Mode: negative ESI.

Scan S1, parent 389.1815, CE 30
(59.0138 999) C2H3O2-; (73.6823 69); (87.0085 79) C3H3O3-; (99.6481 62); (276.1766 71)
Which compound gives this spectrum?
Best ion formula, uncertain: C18H29O9-. The spectrum may be mixed. Retention time: 10.1 min.

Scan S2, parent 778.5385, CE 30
(105.9913 25); (168.0434 104) C4H11NO4P-; (203.1795 32); (224.0701 95) C7H15NO5P-; (257.2271 247) C19H29-; (267.2329 379) C17H31O2-; (268.2379 29); (269.2485 756) C17H33O2-; (270.2531 35); (275.2022 192) C18H27O2-; (283.2662 36); (295.2627 110); (301.2176 999) C20H29O2-; (302.2223 56); (303.1895 38); (303.2331 776) C20H31O2-; (304.2368 68); (492.3098 47) C24H47NO7P-; (494.3260 129) C24H49NO7P-; (516.3359 22); (778.5380 174) C44H77NO8P- precursor
Identity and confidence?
Ion C44H77NO8P-, likely [M-H]- of C44H78NO8P; structure open. Class: Glycerophospholipids. Retention time: 10.2 min.

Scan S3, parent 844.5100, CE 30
(210.7931 61); (257.2289 111); (277.2173 79) C18H29O2-; (278.2217 175); (281.2481 609) C18H33O2-; (301.2178 999) C20H29O2-; (302.2224 93); (478.2940 128); (608.3216 72); (730.9875 76); (762.5073 235)
What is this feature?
Best ion formula, uncertain: C45H76NNaO10P-. This ion alone may not settle the call. Retention time: 10.2 min.

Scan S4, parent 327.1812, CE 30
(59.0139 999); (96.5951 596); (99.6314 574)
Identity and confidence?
Ion formula C17H27O6-; adduct and structure open. This scan alone may not settle the call. The spectrum may be mixed. Retention time: 10.1 min.

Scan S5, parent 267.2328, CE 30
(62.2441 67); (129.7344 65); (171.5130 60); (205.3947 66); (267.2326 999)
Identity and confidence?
Ion formula C17H31O2-; adduct and structure open. This scan alone may not settle the call. Retention time: 10.2 min.

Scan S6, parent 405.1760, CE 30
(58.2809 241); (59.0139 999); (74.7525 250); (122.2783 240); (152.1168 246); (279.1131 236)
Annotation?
Best ion formula, uncertain: C18H29O10-. Some main peaks are unassigned, so the spectrum may be mixed. The spectrum may be mixed. Retention time: 10.2 min.

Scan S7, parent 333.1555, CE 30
(59.0140 999) C2H3O2-; (87.0087 449) C3H3O3-; (97.0661 374) C6H9O-; (109.1056 292); (113.0605 348) C6H9O2-; (273.1357 345); (310.7607 293)
What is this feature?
Best ion formula, uncertain: C15H25O8-. Retention time: 10.2 min.

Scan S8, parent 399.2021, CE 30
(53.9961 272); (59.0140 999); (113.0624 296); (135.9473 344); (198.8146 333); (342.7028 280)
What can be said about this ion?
Best ion formula, uncertain: C20H31O8-. Some main peaks are unassigned, so the spectrum may be mixed. The spectrum may be mixed. Retention time: 10.2 min.

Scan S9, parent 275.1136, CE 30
(59.0138 999) C2H3O2-; (87.0090 743) C3H3O3-; (235.0621 573)
What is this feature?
Best ion formula, uncertain: C12H19O7-. The spectrum may be mixed. Retention time: 10.2 min.

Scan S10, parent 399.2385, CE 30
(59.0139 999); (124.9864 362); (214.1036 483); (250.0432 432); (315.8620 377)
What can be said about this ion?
Best ion formula, uncertain: C21H35O7-. Some main peaks are unassigned, so the spectrum may be mixed. The spectrum may be mixed. Retention time: 10.1 min.

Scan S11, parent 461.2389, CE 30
(59.0138 999) C2H3O2-; (65.5499 177); (113.0614 201) C6H9O2-; (124.3366 195)
Identity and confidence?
Ion formula C22H37O10-; adduct and structure open. Retention time: 10.1 min.

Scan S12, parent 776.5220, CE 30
(188.0470 235) C11H8O3-•; (257.2279 283) C19H29-; (281.2497 898); (301.2184 999); (776.5189 332) C44H75NO8P- precursor
What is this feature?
[M-H]- of C44H76NO8P; a weak lead is CCC=CCC=CCC=CCC=CCC=CCCCC(=O)OCC(COP(=O)(O)OCCNC)OC(=O)CCCCCCCC=CCCCCCCCC or something close to it. Class: Glycerophospholipids. Retention time: 10.2 min.
Structure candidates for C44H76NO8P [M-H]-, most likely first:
- 0.20 CCC=CCC=CCC=CCC=CCC=CCCCC(=O)OC(COC(=O)CCCCCCCCCC=CCCCCCC)COP(=O)(O)OCCNC
- 0.08 CCC=CCC=CCC=CCC=CCC=CCCCC(=O)OCC(COP(=O)(O)OCCNC)OC(=O)CCCCCCCC=CCCCCCCCC
- 0.72 none of these

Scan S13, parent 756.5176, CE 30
(146.1624 34); (152.9960 72) C3H6O5P-; (171.0071 97) C3H8O6P-; (173.0461 64) C7H9O5-; (253.2197 42); (255.2332 45) C16H31O2-; (267.2330 999) C17H31O2-; (281.2482 655) C18H33O2-; (282.2520 41); (356.9218 39); (494.8241 33)
Which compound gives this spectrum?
Best ion formula, uncertain: C41H75NO9P-. This scan alone may not settle the call. Retention time: 10.2 min.

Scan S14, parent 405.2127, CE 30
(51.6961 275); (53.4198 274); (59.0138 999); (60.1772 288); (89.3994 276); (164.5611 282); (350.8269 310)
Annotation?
Best ion formula, uncertain: C19H33O9-. This scan alone may not settle the call. Some main peaks are unassigned, so the spectrum may be mixed. The spectrum may be mixed. Retention time: 10.1 min.

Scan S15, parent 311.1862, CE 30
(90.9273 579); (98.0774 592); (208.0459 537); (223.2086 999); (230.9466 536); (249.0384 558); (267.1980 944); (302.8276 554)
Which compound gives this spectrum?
Best ion formula, uncertain: C17H27O5-. The spectrum may be mixed. Retention time: 10.2 min.

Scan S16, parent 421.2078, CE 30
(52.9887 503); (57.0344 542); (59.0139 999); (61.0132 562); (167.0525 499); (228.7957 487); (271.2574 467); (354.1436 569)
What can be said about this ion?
Best ion formula, uncertain: C19H33O10-. This scan alone may not settle the call. Some main peaks are unassigned, so the spectrum may be mixed. Retention time: 10.1 min.

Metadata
Source: Caenorhabditis elegans
MS platform: Thermo Orbitrap ID-X Tribrid
Sample metadata: genotype: wild type; method: negative mode lipidomics, C18; medium: NGM plates with OP50, 51 mM NaCl; material: whole worms (day 1 adults); time: day 1 adult; sample source: C.Elegans tissue
Dataset: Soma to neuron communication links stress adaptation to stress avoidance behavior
